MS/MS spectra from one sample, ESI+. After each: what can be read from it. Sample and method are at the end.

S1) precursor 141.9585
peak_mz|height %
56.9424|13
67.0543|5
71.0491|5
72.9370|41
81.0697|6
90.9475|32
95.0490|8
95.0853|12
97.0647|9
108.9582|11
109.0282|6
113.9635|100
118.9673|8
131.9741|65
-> Likely inorganic or metal-containing ion. Eluted at 0.1 min.

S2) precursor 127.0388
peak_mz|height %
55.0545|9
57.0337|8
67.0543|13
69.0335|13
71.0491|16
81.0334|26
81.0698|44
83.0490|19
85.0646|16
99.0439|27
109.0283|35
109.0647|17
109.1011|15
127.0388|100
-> Ion formula C6H7O3+; adduct and structure open. Eluted at 0.1 min.
Assigned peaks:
  55.0545 = C4H7+
  57.0337 = C3H5O+
  69.0335 = C4H5O+
  71.0491 = C4H7O+
  81.0334 = C5H5O+
  83.0490 = C5H7O+
  99.0439 = C5H7O2+
  109.0283 = C6H5O2+
  127.0388 = C6H7O3+ (precursor)

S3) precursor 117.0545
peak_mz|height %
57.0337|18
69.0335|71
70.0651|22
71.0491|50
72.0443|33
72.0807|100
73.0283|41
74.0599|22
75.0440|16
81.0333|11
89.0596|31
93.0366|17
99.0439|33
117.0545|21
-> Mass differences fit H2O to 99.0439, CO to 89.0596, CH2O2 to 71.0491, C2H4O2 to 57.0337. Low-mass fragments fit 99.0439 C5H7O2+, 89.0596 C4H9O2+, 75.0440 C3H7O2+, 73.0283 C3H5O2+, 72.0443 C3H6NO+, 71.0491 C4H7O+, 69.0335 C4H5O+, 57.0337 C3H5O+. Eluted at 0.1 min.

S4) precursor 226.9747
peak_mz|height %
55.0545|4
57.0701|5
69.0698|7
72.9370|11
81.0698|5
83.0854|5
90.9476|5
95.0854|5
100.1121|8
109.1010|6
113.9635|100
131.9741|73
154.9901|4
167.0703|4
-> Reads as iron adduct ion (FeC6H7N2O4+). Eluted at 0.1 min.

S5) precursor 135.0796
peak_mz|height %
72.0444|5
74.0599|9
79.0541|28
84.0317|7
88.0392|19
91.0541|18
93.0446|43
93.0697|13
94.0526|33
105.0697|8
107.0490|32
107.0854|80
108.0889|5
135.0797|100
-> Ion formula probably C9H11O+. This spectrum alone may not be enough to confirm it. Eluted at 0.1 min.
Assigned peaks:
  79.0541 = C6H7+
  91.0541 = C7H7+
  93.0697 = C7H9+
  105.0697 = C8H9+
  107.0490 = C7H7O+
  107.0854 = C8H11+
  135.0797 = C9H11O+ (precursor)

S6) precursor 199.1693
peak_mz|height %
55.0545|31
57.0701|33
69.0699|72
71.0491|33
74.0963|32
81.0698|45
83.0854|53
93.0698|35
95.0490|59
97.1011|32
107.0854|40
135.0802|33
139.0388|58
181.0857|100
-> Ion C12H23O2+, likely [M+H]+ of C12H22O2; structure open. Eluted at 0.1 min.
Assigned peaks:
  55.0545 = C4H7+
  57.0701 = C4H9+
  69.0699 = C5H9+
  71.0491 = C4H7O+
  81.0698 = C6H9+
  83.0854 = C6H11+
  93.0698 = C7H9+
  95.0490 = C6H7O+
  97.1011 = C7H13+
  107.0854 = C8H11+
Structure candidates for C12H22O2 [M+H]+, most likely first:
  5-Dodecanolide, CCCCCCCC1CCCC(=O)O1 (0.14)
  3Z-Decenyl acetate, CCCCCCC=CCCOC(C)=O (0.04)
  other (0.82)

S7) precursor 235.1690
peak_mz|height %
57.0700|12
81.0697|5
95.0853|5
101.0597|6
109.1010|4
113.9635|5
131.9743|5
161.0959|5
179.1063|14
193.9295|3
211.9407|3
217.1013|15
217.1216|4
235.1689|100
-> Ion formula C15H23O2+; adduct and structure open. Eluted at 0.1 min.
Assigned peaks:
  57.0700 = C4H9+
  81.0697 = C6H9+
  95.0853 = C7H11+
  101.0597 = C5H9O2+
  109.1010 = C8H13+
  161.0959 = C11H13O+
  179.1063 = C11H15O2+
  235.1689 = C15H23O2+ (precursor)

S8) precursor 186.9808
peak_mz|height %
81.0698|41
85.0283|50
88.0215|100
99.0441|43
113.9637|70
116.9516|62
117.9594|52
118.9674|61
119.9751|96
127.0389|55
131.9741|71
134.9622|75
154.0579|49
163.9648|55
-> Likely inorganic or metal-containing ion. This scan alone may not settle the call. Eluted at 0.1 min.

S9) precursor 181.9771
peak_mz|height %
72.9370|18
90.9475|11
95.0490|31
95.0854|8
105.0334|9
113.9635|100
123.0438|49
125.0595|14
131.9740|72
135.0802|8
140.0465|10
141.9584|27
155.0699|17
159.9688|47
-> Reads as iron adduct ion (FeC5H6N2O2+). Eluted at 0.1 min.

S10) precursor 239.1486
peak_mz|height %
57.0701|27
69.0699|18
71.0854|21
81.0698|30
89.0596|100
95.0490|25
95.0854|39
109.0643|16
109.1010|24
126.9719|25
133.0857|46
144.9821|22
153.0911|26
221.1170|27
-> Ion formula probably C10H23O6+. Eluted at 0.1 min.
Assigned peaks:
  57.0701 = C4H9+
  69.0699 = C5H9+
  71.0854 = C5H11+
  81.0698 = C6H9+
  89.0596 = C4H9O2+
  95.0490 = C6H7O+
  95.0854 = C7H11+
  109.0643 = C7H9O+
  109.1010 = C8H13+
  133.0857 = C6H13O3+
  153.0911 = C9H13O2+
Structure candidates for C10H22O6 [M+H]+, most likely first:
  pentaethylene glycol, OCCOCCOCCOCCOCCO (0.20)
  other (0.80)

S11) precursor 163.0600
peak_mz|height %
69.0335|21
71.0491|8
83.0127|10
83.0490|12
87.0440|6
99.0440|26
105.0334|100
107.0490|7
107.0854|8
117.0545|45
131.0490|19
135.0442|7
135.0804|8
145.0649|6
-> Ion formula C6H11O5+; adduct and structure open. Eluted at 0.2 min.

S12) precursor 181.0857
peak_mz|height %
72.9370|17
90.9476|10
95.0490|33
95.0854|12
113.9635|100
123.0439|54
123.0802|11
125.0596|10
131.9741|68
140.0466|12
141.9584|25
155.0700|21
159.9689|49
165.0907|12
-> Ion formula probably C10H13O3+. Some main peaks are unassigned, so the spectrum may be mixed. Eluted at 0.2 min.

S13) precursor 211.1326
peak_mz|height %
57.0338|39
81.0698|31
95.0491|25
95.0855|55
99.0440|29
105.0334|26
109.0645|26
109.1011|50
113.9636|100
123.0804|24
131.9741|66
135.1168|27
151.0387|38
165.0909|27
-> Ion C12H19O3+, likely [M+H]+ of C12H18O3; structure open. Eluted at 0.2 min.
Assigned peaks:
  57.0338 = C3H5O+
  81.0698 = C6H9+
  95.0491 = C6H7O+
  95.0855 = C7H11+
  99.0440 = C5H7O2+
  105.0334 = C7H5O+
  109.0645 = C7H9O+
  109.1011 = C8H13+
  123.0804 = C8H11O+
  135.1168 = C10H15+
  165.0909 = C10H13O2+

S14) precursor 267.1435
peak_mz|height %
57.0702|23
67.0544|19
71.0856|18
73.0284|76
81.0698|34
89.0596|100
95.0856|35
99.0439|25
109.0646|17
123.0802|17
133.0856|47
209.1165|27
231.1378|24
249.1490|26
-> Ion C11H23O7+, likely [M+H]+ of C11H22O7; structure open. This scan alone may not settle the call. Eluted at 0.2 min.
Assigned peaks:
  57.0702 = C4H9+
  67.0544 = C5H7+
  71.0856 = C5H11+
  73.0284 = C3H5O2+
  81.0698 = C6H9+
  89.0596 = C4H9O2+
  95.0856 = C7H11+
  99.0439 = C5H7O2+
  109.0646 = C7H9O+
  123.0802 = C8H11O+
  133.0856 = C6H13O3+
Structure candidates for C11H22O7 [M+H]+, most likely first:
  O=COCCOCCOCCOCCOCCO (in silico) (0.15)
  other (0.85)

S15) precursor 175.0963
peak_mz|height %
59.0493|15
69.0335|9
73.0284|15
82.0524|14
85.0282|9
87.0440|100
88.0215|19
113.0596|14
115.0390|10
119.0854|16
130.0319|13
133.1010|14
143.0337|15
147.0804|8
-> Ion formula probably C8H15O4+. Eluted at 0.2 min.
Assigned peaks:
  59.0493 = C3H7O+
  69.0335 = C4H5O+
  73.0284 = C3H5O2+
  85.0282 = C4H5O2+
  87.0440 = C4H7O2+
  113.0596 = C6H9O2+
  115.0390 = C5H7O3+

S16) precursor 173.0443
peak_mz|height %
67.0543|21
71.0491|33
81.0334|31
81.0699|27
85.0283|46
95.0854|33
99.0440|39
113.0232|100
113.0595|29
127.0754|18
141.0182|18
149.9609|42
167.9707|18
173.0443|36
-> Ion formula probably C7H9O5+. Eluted at 0.2 min.
Assigned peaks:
  67.0543 = C5H7+
  71.0491 = C4H7O+
  81.0334 = C5H5O+
  85.0283 = C4H5O2+
  99.0440 = C5H7O2+
  113.0232 = C5H5O3+
  141.0182 = C6H5O4+
  173.0443 = C7H9O5+ (precursor)

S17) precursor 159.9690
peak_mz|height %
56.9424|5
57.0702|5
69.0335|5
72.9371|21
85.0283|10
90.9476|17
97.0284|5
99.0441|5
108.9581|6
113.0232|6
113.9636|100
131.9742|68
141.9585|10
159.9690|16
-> Reads as iron adduct ion (FeC3H6NO3+). Eluted at 0.2 min.

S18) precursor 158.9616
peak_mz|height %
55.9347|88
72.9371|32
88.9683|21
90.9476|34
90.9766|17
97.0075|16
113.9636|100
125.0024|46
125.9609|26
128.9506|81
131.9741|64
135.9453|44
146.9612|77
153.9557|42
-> Likely inorganic or metal-containing ion. Eluted at 0.2 min.

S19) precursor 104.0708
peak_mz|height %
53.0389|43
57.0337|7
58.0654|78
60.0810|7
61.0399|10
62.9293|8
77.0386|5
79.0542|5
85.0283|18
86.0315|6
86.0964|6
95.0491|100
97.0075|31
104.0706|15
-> Ion formula probably C4H10NO2+. Eluted at 0.2 min.

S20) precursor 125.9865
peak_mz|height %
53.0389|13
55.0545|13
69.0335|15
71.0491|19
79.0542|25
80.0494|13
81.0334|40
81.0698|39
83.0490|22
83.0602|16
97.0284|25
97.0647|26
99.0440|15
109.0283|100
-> Likely inorganic or metal-containing ion. This scan alone may not settle the call. Eluted at 0.2 min.

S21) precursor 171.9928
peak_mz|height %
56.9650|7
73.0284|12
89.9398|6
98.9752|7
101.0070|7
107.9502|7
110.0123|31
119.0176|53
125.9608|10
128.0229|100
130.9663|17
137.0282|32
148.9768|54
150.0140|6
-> Likely inorganic or metal-containing ion. This scan alone may not settle the call. Eluted at 0.2 min.

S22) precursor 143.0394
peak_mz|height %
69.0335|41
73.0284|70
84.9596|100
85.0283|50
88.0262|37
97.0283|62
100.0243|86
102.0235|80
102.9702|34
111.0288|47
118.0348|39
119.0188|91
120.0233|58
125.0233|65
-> Low-mass fragments fit 69.0335 C4H5O+. Eluted at 0.2 min.

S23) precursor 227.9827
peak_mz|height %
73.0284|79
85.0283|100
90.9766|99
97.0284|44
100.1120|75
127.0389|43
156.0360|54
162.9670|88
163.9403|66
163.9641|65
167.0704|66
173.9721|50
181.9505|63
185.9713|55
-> Likely inorganic or metal-containing ion. This scan alone may not settle the call. Eluted at 0.2 min.

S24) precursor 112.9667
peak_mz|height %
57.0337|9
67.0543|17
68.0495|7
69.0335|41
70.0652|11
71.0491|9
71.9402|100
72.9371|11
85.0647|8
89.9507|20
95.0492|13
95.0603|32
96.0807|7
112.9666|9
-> No confident match or formula. Eluted at 0.2 min.

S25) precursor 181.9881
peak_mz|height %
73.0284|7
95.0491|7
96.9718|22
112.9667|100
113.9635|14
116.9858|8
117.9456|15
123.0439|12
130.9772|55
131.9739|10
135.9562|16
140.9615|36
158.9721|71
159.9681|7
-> Likely inorganic or metal-containing ion. Eluted at 0.2 min.

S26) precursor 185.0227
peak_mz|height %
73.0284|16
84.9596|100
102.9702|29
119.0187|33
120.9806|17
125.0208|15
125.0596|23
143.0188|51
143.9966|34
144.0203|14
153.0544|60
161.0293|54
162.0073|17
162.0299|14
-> Reads as calcium adduct ion (CaC5H9N2O3+). This scan alone may not settle the call. Eluted at 0.3 min.

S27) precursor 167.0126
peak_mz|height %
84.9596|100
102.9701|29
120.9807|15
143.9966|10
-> Likely inorganic or metal-containing ion. Eluted at 0.3 min.

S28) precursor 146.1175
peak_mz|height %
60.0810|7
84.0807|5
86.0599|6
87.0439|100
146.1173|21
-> Tentatively Deoxycarnitine, C[N+](C)(C)CCCC(=O)O (C7H16NO2, [M]+). Eluted at 0.3 min.
Assigned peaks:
  60.0810 = C3H10N+
  84.0807 = C5H10N+
  86.0599 = C4H8NO+
  87.0439 = C4H7O2+
  146.1173 = C7H16NO2+ (precursor)
Structure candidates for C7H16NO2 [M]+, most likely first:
  Deoxycarnitine, C[N+](C)(C)CCCC(=O)O (0.64)
  Acetylcholine, CC(=O)OCC[N+](C)(C)C (0.16)
  other (0.20)

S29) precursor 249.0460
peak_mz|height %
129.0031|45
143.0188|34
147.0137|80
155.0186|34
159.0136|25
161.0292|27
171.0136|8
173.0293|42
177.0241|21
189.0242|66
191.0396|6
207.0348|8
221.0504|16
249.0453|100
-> Mass differences fit CO to 221.0504, C2H2O to 207.0348, C2H4O2 to 189.0242. Eluted at 0.3 min.

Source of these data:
Acquired on: Q Exactive
Run type: blank
Method: C18 positive ESI Q Exactive Plus
Study: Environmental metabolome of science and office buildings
